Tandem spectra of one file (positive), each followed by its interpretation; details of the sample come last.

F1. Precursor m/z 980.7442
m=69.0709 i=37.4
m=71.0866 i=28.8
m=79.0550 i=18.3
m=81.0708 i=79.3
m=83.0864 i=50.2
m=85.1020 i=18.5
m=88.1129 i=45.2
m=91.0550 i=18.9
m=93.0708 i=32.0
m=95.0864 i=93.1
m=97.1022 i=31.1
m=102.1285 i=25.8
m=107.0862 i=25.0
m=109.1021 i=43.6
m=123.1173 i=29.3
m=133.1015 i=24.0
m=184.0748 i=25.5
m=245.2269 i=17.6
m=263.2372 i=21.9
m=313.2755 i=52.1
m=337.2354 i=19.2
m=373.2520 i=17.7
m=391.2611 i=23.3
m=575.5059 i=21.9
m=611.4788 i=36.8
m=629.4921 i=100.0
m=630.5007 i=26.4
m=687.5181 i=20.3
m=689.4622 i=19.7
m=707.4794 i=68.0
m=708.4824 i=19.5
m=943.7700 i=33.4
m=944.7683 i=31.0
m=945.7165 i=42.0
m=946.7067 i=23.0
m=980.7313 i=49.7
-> Precursor loses H2O + NH3 to 945.7165, HCl to 944.7683. By mass alone: 133.1015 C10H13+, 123.1173 C9H15+, 109.1021 C8H13+, 107.0862 C8H11+, 102.1285 C6H16N+, 97.1022 C7H13+, 95.0864 C7H11+, 93.0708 C7H9+, 91.0550 C7H7+, 88.1129 C5H14N+, 85.1020 C6H13+, 83.0864 C6H11+, 81.0708 C6H9+, 79.0550 C6H7+, 71.0866 C5H11+, 69.0709 C5H9+. Often a marker: 91.0550 (benzyl or tropylium); isomers are possible. Eluted at 14.1 min.

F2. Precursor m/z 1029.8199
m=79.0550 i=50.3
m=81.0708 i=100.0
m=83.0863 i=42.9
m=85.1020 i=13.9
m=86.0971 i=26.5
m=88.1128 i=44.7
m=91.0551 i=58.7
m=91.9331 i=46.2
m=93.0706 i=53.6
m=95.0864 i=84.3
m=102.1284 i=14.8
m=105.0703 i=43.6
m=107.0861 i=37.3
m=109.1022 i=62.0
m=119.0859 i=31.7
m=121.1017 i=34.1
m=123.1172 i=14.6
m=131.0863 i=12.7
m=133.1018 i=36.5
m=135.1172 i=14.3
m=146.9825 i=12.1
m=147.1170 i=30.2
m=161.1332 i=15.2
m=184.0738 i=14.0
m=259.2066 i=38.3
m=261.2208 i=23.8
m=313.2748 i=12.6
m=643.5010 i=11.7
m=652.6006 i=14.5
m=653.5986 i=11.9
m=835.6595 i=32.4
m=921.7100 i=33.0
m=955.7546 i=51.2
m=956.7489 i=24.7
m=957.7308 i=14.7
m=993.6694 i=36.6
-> By mass alone: 161.1332 C12H17+, 135.1172 C10H15+, 133.1018 C10H13+, 131.0863 C10H11+, 123.1172 C9H15+, 121.1017 C9H13+, 119.0859 C9H11+, 109.1022 C8H13+, 107.0861 C8H11+, 105.0703 C8H9+, 102.1284 C6H16N+, 95.0864 C7H11+, 93.0706 C7H9+, 91.0551 C7H7+, 88.1128 C5H14N+, 86.0971 C5H12N+, 85.1020 C6H13+, 83.0863 C6H11+, 81.0708 C6H9+, 79.0550 C6H7+. Often a marker: 91.0551 (benzyl or tropylium); isomers are possible. Eluted at 14.2 min.

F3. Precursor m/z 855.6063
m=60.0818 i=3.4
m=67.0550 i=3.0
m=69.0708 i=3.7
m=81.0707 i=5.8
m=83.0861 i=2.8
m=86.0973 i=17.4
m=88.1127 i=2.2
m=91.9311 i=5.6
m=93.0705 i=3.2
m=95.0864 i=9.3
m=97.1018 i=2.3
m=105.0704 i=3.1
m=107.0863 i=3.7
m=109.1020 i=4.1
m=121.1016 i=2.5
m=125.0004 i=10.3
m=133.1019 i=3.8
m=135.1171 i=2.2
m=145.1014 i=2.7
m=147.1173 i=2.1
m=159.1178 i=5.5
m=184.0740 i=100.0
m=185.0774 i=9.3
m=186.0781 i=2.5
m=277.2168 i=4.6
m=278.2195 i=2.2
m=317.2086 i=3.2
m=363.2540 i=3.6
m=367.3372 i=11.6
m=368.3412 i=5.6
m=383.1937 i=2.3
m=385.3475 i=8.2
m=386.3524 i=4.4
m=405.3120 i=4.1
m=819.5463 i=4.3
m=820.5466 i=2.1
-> By mass alone: 159.1178 C12H15+, 95.0864 C7H11+, 86.0973 C5H12N+, 81.0707 C6H9+. Eluted at 14.2 min.

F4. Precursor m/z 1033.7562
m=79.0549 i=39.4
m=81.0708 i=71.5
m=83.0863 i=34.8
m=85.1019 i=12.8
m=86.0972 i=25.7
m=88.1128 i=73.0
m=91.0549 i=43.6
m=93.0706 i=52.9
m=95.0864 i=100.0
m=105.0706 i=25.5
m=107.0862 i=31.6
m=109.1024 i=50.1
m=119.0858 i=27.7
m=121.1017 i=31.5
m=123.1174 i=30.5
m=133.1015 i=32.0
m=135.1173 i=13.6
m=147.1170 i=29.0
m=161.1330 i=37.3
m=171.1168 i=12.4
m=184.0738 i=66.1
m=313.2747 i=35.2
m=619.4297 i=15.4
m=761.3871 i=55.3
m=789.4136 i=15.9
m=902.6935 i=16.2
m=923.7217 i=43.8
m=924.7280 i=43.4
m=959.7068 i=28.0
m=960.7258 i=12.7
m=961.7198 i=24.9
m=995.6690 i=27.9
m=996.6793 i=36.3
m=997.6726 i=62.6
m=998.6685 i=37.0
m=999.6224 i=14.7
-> By mass alone: 161.1330 C12H17+, 135.1173 C10H15+, 133.1015 C10H13+, 123.1174 C9H15+, 121.1017 C9H13+, 119.0858 C9H11+, 109.1024 C8H13+, 107.0862 C8H11+, 105.0706 C8H9+, 95.0864 C7H11+, 93.0706 C7H9+, 91.0549 C7H7+, 88.1128 C5H14N+, 86.0972 C5H12N+, 85.1019 C6H13+, 83.0863 C6H11+, 81.0708 C6H9+, 79.0549 C6H7+. Often a marker: 91.0549 (benzyl or tropylium); isomers are possible. Eluted at 14.2 min.

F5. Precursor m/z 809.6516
m=59.0614 i=25.6 = C2H7N2+
m=60.0818 i=4.2 = C3H10N+
m=67.0551 i=3.8
m=69.0708 i=4.3 = C5H9+
m=71.0739 i=4.9
m=71.0865 i=2.9
m=81.0708 i=6.9 = C6H9+
m=83.0865 i=4.4 = C6H11+
m=86.0973 i=41.9 = C5H12N+
m=91.9313 i=3.3
m=93.0706 i=3.1
m=95.0863 i=7.2 = C7H11+
m=97.1020 i=3.7
m=107.0864 i=3.1
m=109.1019 i=2.9
m=125.0005 i=10.5
m=146.9823 i=25.5 = C2H5NaO4P+
m=159.1171 i=5.2 = C12H15+
m=184.0741 i=100.0
m=317.2097 i=6.7
m=367.3367 i=8.2
m=368.3411 i=6.2
m=385.3480 i=12.5
m=386.3510 i=10.1
m=405.3129 i=3.0
m=626.5880 i=32.1
m=627.5898 i=8.5
m=750.5806 i=17.1 = C42H82NNaO6P+ (loss of C3H9N)
m=751.5863 i=3.7
m=773.5029 i=6.9
m=809.6551 i=38.9 = C45H91N2NaO6P+ (precursor)
-> Best ion formula, uncertain: C45H91N2NaO6P+. Confidence 0.58. Eluted at 14.2 min.

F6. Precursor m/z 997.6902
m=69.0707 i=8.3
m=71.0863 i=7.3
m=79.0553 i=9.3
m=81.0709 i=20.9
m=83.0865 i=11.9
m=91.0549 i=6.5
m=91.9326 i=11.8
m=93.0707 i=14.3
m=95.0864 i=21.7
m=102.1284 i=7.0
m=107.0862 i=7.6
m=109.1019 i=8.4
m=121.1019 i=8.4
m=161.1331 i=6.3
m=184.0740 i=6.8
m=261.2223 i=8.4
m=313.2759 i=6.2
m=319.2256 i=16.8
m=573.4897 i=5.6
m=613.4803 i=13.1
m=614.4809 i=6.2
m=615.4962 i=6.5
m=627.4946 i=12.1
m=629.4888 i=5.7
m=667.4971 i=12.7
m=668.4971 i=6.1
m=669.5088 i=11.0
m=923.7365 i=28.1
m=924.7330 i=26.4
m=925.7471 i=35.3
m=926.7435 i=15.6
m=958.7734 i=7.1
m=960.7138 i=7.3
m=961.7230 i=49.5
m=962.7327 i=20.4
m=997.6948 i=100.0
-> Precursor loses HCl to 961.7230. By mass alone: 161.1331 C12H17+, 121.1019 C9H13+, 109.1019 C8H13+, 107.0862 C8H11+, 102.1284 C6H16N+, 95.0864 C7H11+, 93.0707 C7H9+, 91.0549 C7H7+, 83.0865 C6H11+, 81.0709 C6H9+, 79.0553 C6H7+, 71.0863 C5H11+, 69.0707 C5H9+. Eluted at 14.2 min.

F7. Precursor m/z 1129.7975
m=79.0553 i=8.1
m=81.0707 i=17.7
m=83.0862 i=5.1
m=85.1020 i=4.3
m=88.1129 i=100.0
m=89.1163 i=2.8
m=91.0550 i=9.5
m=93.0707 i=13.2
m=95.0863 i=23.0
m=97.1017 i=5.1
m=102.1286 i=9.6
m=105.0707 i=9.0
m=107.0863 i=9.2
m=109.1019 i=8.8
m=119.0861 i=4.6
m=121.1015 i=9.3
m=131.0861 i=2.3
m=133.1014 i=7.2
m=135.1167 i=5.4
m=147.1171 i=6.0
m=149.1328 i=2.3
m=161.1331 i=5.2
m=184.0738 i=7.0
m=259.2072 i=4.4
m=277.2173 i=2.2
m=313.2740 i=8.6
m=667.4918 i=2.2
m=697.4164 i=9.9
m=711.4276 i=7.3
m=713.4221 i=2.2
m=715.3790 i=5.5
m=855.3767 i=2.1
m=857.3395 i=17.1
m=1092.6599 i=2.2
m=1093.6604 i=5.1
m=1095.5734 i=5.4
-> By mass alone: 161.1331 C12H17+, 133.1014 C10H13+, 121.1015 C9H13+, 109.1019 C8H13+, 107.0863 C8H11+, 105.0707 C8H9+, 102.1286 C6H16N+, 97.1017 C7H13+, 95.0863 C7H11+, 93.0707 C7H9+, 91.0550 C7H7+, 88.1129 C5H14N+, 83.0862 C6H11+, 81.0707 C6H9+, 79.0553 C6H7+. Eluted at 14.3 min.

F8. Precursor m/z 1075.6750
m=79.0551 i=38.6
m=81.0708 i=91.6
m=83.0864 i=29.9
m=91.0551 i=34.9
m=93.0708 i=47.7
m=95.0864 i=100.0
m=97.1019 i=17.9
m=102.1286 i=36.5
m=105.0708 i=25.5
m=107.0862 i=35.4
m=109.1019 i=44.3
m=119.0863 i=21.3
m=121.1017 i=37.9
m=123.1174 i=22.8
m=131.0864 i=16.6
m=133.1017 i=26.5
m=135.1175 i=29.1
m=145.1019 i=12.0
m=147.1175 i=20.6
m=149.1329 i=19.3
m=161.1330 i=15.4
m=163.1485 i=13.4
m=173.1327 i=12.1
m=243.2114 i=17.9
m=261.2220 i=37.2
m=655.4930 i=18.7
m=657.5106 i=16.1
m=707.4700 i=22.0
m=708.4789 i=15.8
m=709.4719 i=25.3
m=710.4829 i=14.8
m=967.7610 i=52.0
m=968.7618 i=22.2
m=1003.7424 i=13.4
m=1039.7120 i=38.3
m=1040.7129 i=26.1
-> By mass alone: 161.1330 C12H17+, 149.1329 C11H17+, 147.1175 C11H15+, 145.1019 C11H13+, 135.1175 C10H15+, 133.1017 C10H13+, 131.0864 C10H11+, 123.1174 C9H15+, 121.1017 C9H13+, 119.0863 C9H11+, 109.1019 C8H13+, 107.0862 C8H11+, 105.0708 C8H9+, 102.1286 C6H16N+, 97.1019 C7H13+, 95.0864 C7H11+, 93.0708 C7H9+, 91.0551 C7H7+, 83.0864 C6H11+, 81.0708 C6H9+, 79.0551 C6H7+. Often a marker: 91.0551 (benzyl or tropylium); isomers are possible. Eluted at 14.3 min.

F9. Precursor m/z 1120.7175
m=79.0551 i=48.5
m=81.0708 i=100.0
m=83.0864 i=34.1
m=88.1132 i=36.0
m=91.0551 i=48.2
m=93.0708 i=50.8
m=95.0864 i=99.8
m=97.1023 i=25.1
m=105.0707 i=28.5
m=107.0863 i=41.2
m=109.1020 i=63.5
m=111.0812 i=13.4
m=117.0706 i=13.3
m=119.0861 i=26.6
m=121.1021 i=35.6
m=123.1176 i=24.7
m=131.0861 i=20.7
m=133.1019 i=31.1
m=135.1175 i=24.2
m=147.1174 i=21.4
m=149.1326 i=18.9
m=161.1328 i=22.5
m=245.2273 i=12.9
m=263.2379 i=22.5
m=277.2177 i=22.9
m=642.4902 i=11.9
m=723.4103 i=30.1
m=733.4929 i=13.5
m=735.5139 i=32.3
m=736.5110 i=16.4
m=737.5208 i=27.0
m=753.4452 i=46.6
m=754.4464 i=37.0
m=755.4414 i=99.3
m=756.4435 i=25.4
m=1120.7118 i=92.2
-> By mass alone: 147.1174 C11H15+, 135.1175 C10H15+, 133.1019 C10H13+, 131.0861 C10H11+, 123.1176 C9H15+, 121.1021 C9H13+, 119.0861 C9H11+, 117.0706 C9H9+, 109.1020 C8H13+, 107.0863 C8H11+, 105.0707 C8H9+, 97.1023 C7H13+, 95.0864 C7H11+, 93.0708 C7H9+, 91.0551 C7H7+, 88.1132 C5H14N+, 83.0864 C6H11+, 81.0708 C6H9+, 79.0551 C6H7+. Often a marker: 91.0551 (benzyl or tropylium); isomers are possible. Eluted at 14.3 min.

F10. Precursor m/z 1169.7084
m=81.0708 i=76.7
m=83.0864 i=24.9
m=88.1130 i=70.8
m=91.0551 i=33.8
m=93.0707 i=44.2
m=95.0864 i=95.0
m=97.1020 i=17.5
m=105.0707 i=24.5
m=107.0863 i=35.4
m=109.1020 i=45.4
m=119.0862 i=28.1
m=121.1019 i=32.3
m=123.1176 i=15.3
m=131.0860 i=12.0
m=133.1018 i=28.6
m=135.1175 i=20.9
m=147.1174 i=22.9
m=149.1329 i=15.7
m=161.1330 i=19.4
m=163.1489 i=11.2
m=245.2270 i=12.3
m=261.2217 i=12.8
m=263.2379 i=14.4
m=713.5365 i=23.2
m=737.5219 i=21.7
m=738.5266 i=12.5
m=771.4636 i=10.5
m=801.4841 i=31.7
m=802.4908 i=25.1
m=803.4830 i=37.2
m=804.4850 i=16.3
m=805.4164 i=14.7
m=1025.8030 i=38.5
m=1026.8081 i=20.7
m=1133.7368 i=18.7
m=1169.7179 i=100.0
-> Precursor loses HCl to 1133.7368. By mass alone: 163.1489 C12H19+, 161.1330 C12H17+, 149.1329 C11H17+, 147.1174 C11H15+, 135.1175 C10H15+, 133.1018 C10H13+, 131.0860 C10H11+, 123.1176 C9H15+, 121.1019 C9H13+, 119.0862 C9H11+, 109.1020 C8H13+, 107.0863 C8H11+, 105.0707 C8H9+, 97.1020 C7H13+, 95.0864 C7H11+, 93.0707 C7H9+, 91.0551 C7H7+, 88.1130 C5H14N+, 83.0864 C6H11+, 81.0708 C6H9+. Often a marker: 91.0551 (benzyl or tropylium); isomers are possible. Eluted at 14.3 min.

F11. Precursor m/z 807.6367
m=59.0614 i=100.0 = C2H7N2+
m=60.0816 i=2.1
m=69.0709 i=3.7
m=81.0707 i=5.1 = C6H9+
m=83.0864 i=2.3
m=86.0973 i=11.9 = C5H12N+
m=88.1128 i=2.8
m=91.9312 i=2.4
m=95.0863 i=5.2 = C7H11+
m=102.1287 i=3.8
m=107.0859 i=2.2
m=109.1020 i=3.5
m=125.0005 i=5.2
m=146.9823 i=5.3 = C2H5NaO4P+
m=159.1175 i=2.2
m=184.0741 i=40.9
m=185.0772 i=2.0
m=279.2333 i=5.3 = C18H31O2+
m=367.3380 i=6.5
m=369.3514 i=2.4
m=385.3482 i=3.8
m=403.3138 i=3.1
-> Ion C45H89N2NaO6P+, likely [M+Na]+ of C45H89N2O6P; structure open. Confidence 0.71. Eluted at 14.5 min.

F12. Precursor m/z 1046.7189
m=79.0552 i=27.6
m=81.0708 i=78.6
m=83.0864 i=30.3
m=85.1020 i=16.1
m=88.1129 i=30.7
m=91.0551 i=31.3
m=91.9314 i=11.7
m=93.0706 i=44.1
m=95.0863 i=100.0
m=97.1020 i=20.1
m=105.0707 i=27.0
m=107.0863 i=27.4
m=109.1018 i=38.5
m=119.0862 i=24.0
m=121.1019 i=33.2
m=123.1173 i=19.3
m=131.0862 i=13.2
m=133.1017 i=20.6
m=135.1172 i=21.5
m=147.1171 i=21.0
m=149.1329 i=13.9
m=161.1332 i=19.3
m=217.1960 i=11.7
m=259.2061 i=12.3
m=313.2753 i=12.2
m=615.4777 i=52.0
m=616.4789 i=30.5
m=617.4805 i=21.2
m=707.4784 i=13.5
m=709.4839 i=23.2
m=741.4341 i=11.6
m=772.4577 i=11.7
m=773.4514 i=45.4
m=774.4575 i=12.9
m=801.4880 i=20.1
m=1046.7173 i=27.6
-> By mass alone: 161.1332 C12H17+, 149.1329 C11H17+, 135.1172 C10H15+, 133.1017 C10H13+, 131.0862 C10H11+, 123.1173 C9H15+, 121.1019 C9H13+, 119.0862 C9H11+, 109.1018 C8H13+, 107.0863 C8H11+, 105.0707 C8H9+, 97.1020 C7H13+, 95.0863 C7H11+, 93.0706 C7H9+, 91.0551 C7H7+, 88.1129 C5H14N+, 85.1020 C6H13+, 83.0864 C6H11+, 81.0708 C6H9+, 79.0552 C6H7+. Often a marker: 91.0551 (benzyl or tropylium); isomers are possible. Eluted at 14.6 min.

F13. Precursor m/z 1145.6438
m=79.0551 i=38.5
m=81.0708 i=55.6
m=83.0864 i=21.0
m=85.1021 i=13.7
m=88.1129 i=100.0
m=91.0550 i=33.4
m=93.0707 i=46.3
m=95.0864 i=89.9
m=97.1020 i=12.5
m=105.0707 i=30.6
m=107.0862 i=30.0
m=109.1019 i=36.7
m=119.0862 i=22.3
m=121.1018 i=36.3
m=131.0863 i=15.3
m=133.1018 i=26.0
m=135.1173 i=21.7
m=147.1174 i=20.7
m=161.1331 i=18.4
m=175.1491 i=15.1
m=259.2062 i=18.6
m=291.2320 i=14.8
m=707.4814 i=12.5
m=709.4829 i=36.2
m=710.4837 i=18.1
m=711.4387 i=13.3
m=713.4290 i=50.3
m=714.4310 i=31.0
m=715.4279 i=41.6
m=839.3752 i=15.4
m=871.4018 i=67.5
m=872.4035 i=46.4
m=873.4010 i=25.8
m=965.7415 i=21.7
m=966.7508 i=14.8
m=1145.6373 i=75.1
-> By mass alone: 161.1331 C12H17+, 147.1174 C11H15+, 135.1173 C10H15+, 133.1018 C10H13+, 131.0863 C10H11+, 121.1018 C9H13+, 119.0862 C9H11+, 109.1019 C8H13+, 107.0862 C8H11+, 105.0707 C8H9+, 97.1020 C7H13+, 95.0864 C7H11+, 93.0707 C7H9+, 91.0550 C7H7+, 88.1129 C5H14N+, 85.1021 C6H13+, 83.0864 C6H11+, 81.0708 C6H9+, 79.0551 C6H7+. Often a marker: 91.0550 (benzyl or tropylium); isomers are possible. Eluted at 14.7 min.

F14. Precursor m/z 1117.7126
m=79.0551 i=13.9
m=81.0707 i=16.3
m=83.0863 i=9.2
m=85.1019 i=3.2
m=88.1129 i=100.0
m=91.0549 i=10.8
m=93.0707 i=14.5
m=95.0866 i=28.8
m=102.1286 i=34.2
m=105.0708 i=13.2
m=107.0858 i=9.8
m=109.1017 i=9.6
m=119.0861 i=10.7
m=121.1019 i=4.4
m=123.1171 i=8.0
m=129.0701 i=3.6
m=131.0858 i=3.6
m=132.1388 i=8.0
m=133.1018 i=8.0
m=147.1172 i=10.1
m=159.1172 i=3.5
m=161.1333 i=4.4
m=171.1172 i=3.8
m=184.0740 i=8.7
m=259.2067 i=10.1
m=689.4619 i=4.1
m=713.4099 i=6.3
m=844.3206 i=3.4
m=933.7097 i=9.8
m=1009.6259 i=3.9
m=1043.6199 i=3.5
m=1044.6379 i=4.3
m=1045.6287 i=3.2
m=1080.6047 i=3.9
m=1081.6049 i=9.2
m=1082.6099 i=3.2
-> By mass alone: 147.1172 C11H15+, 133.1018 C10H13+, 132.1388 C7H18NO+, 123.1171 C9H15+, 119.0861 C9H11+, 109.1017 C8H13+, 107.0858 C8H11+, 105.0708 C8H9+, 102.1286 C6H16N+, 95.0866 C7H11+, 93.0707 C7H9+, 91.0549 C7H7+, 88.1129 C5H14N+, 83.0863 C6H11+, 81.0707 C6H9+, 79.0551 C6H7+. Eluted at 14.7 min.

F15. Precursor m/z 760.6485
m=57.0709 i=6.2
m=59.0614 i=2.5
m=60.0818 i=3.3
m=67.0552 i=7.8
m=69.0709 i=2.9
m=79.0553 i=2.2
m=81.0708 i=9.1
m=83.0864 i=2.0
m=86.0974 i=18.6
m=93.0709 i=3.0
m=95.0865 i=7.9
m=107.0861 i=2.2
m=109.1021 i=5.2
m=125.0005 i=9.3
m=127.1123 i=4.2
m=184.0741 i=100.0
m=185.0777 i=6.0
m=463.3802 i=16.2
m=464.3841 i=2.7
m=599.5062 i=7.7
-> By mass alone: 109.1021 C8H13+, 95.0865 C7H11+, 86.0974 C5H12N+, 81.0708 C6H9+, 67.0552 C5H7+, 57.0709 C4H9+. Eluted at 14.7 min.

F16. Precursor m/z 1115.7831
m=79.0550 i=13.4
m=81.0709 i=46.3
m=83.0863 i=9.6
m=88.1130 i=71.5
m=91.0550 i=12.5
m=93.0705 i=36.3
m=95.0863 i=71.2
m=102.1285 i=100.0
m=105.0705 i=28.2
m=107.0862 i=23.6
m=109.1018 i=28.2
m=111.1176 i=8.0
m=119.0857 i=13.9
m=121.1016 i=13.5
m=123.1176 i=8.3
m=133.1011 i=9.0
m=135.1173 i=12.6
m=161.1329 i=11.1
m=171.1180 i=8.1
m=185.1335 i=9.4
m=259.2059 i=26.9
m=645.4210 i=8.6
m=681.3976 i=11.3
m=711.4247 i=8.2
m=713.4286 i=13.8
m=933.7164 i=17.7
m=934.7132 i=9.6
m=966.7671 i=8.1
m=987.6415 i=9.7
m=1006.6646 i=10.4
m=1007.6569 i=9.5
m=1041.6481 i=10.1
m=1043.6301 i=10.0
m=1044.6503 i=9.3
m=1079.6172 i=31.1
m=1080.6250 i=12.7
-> By mass alone: 171.1180 C13H15+, 161.1329 C12H17+, 135.1173 C10H15+, 123.1176 C9H15+, 121.1016 C9H13+, 119.0857 C9H11+, 111.1176 C8H15+, 109.1018 C8H13+, 107.0862 C8H11+, 105.0705 C8H9+, 102.1285 C6H16N+, 95.0863 C7H11+, 93.0705 C7H9+, 91.0550 C7H7+, 88.1130 C5H14N+, 83.0863 C6H11+, 81.0709 C6H9+, 79.0550 C6H7+. Eluted at 14.8 min.

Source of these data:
Organism or sample type: Homo sapiens
MS platform: Q-Exactive
Preparation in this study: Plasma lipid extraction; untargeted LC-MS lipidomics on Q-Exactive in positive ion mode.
Method: positive mode LC-MS, Q-Exactive
Clinical group: early-stage lung cancer
Material: plasma
Dataset: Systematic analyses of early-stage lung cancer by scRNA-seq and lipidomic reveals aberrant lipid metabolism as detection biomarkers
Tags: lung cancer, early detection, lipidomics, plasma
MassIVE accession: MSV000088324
